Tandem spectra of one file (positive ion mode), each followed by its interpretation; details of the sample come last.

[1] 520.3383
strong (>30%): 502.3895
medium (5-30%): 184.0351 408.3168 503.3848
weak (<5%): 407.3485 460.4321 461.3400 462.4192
Ion formula C26H51NO7P+; adduct and structure open. A better scan would help confirm this. Much of the strong signal is not assigned to this ion. RT 1088 s.

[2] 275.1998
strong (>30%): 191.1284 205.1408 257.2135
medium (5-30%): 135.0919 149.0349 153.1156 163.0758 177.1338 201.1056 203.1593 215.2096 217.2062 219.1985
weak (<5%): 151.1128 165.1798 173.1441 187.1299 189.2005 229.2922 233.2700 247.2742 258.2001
Ion formula probably C18H27O2+. A better scan would help confirm this. Much of the strong signal is not assigned to this ion. RT 1086 s.

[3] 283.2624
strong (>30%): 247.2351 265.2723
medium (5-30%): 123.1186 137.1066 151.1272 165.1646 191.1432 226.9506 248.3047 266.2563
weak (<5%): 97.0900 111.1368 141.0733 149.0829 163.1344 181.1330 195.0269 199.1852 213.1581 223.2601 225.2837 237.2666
Ion formula C18H35O2+; adduct and structure open. A better scan would help confirm this. Much of the strong signal is not assigned to this ion. RT 1083 s.

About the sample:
Source: Homo sapiens
Mass spectrometer: LTQ Orbitrap Velos
Preparation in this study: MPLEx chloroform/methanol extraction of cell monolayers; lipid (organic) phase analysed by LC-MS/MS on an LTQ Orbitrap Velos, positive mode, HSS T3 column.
Time: 0 h
Treatment: mock infection
Method: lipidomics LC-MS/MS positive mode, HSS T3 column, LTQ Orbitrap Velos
Material: primary human airway epithelial cells
Title: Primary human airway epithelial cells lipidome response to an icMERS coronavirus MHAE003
